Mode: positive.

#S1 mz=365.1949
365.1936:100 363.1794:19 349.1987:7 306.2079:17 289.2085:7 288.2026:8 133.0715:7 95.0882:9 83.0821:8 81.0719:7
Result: No annotation. Eluted at 420 s.

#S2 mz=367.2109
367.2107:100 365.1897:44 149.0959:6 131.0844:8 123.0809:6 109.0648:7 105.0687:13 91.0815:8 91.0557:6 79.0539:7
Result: Fragments: 149.0959 C10H13O+, 123.0809 C8H11O+, 109.0648 C7H9O+, 79.0539 C6H7+. Best ion formula, uncertain: C20H31O6+. Eluted at 427 s.

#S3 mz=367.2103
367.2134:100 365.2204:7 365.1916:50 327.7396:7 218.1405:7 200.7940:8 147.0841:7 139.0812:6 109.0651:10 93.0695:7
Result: By mass alone: 109.0651 C7H9O+, 93.0695 C7H9+. Eluted at 413 s.

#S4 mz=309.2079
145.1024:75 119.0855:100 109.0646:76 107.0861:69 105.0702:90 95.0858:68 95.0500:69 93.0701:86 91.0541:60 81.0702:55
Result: By mass alone: 119.0855 C9H11+, 107.0861 C8H11+, 105.0702 C8H9+, 95.0858 C7H11+, 93.0701 C7H9+. Eluted at 423 s.

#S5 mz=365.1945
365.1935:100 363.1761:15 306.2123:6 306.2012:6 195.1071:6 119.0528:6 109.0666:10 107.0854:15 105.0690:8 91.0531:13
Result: By mass alone: 107.0854 C8H11+. Eluted at 419 s.

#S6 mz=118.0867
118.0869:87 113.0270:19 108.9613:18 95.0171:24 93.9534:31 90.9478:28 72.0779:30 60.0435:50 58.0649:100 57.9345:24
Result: Mass differences fit C2H4O2 to 58.0649. Fragments: 60.0435 C2H6NO+, 58.0649 C3H8N+. Best ion formula, uncertain: C5H12NO2+. Eluted at 425 s.

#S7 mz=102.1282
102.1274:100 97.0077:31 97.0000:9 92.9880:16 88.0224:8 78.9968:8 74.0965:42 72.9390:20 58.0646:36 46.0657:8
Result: Mass differences fit C2H4 to 74.0965, C4H8 to 46.0657. Best ion formula, uncertain: C6H16N+. This scan alone may not settle the call. Eluted at 403 s.

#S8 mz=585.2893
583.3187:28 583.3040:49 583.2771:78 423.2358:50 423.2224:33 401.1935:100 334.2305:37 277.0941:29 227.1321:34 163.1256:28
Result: Mass differences fit C6H10O5 to 423.2358. Eluted at 419 s.

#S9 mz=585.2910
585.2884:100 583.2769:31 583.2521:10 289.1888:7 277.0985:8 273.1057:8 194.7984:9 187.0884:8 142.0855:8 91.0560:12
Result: No annotation. Eluted at 424 s.

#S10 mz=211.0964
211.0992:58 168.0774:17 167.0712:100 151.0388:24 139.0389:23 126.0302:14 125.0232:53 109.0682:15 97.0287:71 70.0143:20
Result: By mass alone: 139.0389 C7H7O3+, 125.0232 C6H5O3+, 97.0287 C5H5O2+. Eluted at 409 s.

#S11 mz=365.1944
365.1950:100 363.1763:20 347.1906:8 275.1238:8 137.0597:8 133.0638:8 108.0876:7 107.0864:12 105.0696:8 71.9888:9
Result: By mass alone: 105.0696 C8H9+. Eluted at 418 s.

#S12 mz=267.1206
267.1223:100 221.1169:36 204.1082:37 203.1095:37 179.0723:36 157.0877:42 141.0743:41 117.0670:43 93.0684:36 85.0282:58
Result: By mass alone: 85.0282 C4H5O2+. Eluted at 404 s.

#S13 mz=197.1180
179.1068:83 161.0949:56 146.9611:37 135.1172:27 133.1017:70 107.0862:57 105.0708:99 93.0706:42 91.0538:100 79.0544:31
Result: Mass differences fit H2O to 179.1068, CH2O2 + H2O to 133.1017. By mass alone: 133.1017 C10H13+, 107.0862 C8H11+, 93.0706 C7H9+, 91.0538 C7H7+, 79.0544 C6H7+. Commonly read as 91.0538 (benzyl or tropylium), though other structures fit. Eluted at 426 s.

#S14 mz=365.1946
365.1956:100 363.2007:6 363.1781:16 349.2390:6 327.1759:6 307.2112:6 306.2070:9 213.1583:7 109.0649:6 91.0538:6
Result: By mass alone: 109.0649 C7H9O+, 91.0538 C7H7+. Commonly read as 91.0538 (benzyl or tropylium), though other structures fit. Eluted at 421 s.

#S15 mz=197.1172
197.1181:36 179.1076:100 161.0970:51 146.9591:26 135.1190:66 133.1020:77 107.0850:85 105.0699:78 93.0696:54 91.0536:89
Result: Mass differences fit H2O to 179.1076, 2 H2O to 161.0970, CH2O2 + H2O to 133.1020. By mass alone: 133.1020 C10H13+, 107.0850 C8H11+, 105.0699 C8H9+, 93.0696 C7H9+. Eluted at 420 s.

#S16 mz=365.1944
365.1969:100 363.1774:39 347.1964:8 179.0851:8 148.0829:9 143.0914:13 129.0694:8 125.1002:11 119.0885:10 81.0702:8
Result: Best ion formula, uncertain: C20H29O6+. This scan alone may not settle the call. Eluted at 411 s.

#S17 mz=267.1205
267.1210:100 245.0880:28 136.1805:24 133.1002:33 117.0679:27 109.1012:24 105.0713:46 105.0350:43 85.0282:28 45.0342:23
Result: By mass alone: 109.1012 C8H13+, 85.0282 C4H5O2+, 45.0342 C2H5O+. Eluted at 416 s.

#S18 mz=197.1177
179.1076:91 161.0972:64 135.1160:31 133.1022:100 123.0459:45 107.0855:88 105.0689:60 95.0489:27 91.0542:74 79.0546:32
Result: Mass differences fit H2O to 179.1076, 2 H2O to 161.0972, CH2O2 + H2O to 133.1022. C11H17O3+; most likely C11H16O3 as [M+H]+. No structure assigned. This scan alone may not settle the call. Eluted at 412 s.
Chance of each structure for C11H16O3 [M+H]+: 0.44 Loliolide, CC1(C)CC(O)CC2(C)OC(=O)C=C12 | 0.07 2-hydroxy-8-methyl-10-oxatricyclo[5.4.0.04,8]undecan-9-one, CC12C(=O)OCC3C(O)CC1CCC32 | 0.05 8-hydroxy-5,5-dimethyl-4-oxatricyclo[5.2.1.02,6]decan-3-one, CC1(C)OC(=O)C2C3CC(O)C(C3)C21 | 0.03 CC(C)(O)C1C2CC3OC(=O)C1C3C2 | 0.41 not listed

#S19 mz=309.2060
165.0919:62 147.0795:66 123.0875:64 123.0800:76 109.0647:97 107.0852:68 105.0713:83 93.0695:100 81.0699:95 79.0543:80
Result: Assigned ions: 109.0647 C7H9O+, 93.0695 C7H9+, 81.0699 C6H9+. Composition C18H29O4+; not identified further. Much of the strong signal is not assigned to this ion. Eluted at 408 s.

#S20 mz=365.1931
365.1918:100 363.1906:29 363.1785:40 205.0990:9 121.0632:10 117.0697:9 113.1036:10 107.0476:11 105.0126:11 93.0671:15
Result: Peaks explained: 121.0632 C6H10NaO+, 117.0697 C9H9+, 107.0476 C5H8NaO+. Best ion formula, uncertain: C18H30NaO6+. Eluted at 402 s.

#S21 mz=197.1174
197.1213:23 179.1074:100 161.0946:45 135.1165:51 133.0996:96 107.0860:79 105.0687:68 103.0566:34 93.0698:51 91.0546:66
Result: Mass differences fit H2O to 179.1074. Composition C11H17O3+; not identified further. This scan alone may not settle the call. Eluted at 414 s.

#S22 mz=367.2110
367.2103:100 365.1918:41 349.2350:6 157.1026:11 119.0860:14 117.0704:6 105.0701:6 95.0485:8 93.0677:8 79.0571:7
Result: Fragment formulas: 119.0860 C9H11+, 117.0704 C9H9+, 105.0701 C8H9+, 95.0485 C6H7O+. Best ion formula, uncertain: C20H31O6+. Eluted at 429 s.

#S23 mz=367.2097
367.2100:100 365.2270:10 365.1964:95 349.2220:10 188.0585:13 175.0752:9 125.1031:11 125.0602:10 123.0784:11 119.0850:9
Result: By mass alone: 125.0602 C7H9O2+, 119.0850 C9H11+. Eluted at 415 s.

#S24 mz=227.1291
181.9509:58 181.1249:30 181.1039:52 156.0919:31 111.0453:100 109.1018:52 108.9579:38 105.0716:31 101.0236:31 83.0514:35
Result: Mass differences fit CH2O2 to 181.1249. By mass alone: 109.1018 C8H13+, 101.0236 C4H5O3+. Eluted at 416 s.

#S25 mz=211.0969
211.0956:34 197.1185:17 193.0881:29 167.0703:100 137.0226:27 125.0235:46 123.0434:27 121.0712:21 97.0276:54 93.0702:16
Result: Main product ions: 167.0703 C9H11O3+, 125.0235 C6H5O3+, 97.0276 C5H5O2+. C11H15O4+; most likely C11H14O4 as [M+H]+. No structure assigned. Eluted at 410 s.

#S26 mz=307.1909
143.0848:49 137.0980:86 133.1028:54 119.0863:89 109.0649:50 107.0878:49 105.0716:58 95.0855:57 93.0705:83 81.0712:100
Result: Best ion formula, uncertain: C18H27O4+. This scan alone may not settle the call. Eluted at 406 s.

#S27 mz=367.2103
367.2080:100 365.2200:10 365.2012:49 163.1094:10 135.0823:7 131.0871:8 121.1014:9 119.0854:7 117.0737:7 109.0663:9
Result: By mass alone: 121.1014 C9H13+, 119.0854 C9H11+. Eluted at 414 s.

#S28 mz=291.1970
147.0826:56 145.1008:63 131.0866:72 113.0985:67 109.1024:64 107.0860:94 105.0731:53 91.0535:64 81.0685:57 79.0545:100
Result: Composition C18H27O3+; not identified further. This scan alone may not settle the call. Eluted at 430 s.

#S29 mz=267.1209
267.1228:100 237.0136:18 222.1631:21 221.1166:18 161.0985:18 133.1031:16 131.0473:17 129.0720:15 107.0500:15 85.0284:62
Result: Mass differences fit CH2O2 to 221.1166. By mass alone: 85.0284 C4H5O2+. Eluted at 407 s.

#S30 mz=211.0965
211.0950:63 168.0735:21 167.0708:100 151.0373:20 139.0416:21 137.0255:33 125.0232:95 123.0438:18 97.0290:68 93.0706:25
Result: By mass alone: 167.0708 C9H11O3+, 125.0232 C6H5O3+, 97.0290 C5H5O2+, 93.0706 C7H9+. Eluted at 410 s.

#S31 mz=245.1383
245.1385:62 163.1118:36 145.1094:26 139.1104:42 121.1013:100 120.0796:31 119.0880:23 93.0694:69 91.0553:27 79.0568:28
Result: By mass alone: 121.1013 C9H13+, 93.0694 C7H9+. Eluted at 406 s.

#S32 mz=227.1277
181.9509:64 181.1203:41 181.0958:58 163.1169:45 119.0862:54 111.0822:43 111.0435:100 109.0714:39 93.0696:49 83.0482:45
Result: By mass alone: 119.0862 C9H11+, 93.0696 C7H9+. Eluted at 417 s.

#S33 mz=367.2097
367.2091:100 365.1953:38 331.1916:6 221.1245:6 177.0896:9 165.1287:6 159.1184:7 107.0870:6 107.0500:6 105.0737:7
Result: Not annotated. Eluted at 428 s.

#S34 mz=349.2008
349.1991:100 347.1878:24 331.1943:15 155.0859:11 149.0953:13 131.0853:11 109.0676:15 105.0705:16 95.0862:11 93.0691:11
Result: By mass alone: 155.0859 C12H11+, 131.0853 C10H11+, 105.0705 C8H9+, 95.0862 C7H11+. Eluted at 431 s.

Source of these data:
Source: Dictyotales
Mass spectrometer: UHPLC-ESI-MS qTof
Preparation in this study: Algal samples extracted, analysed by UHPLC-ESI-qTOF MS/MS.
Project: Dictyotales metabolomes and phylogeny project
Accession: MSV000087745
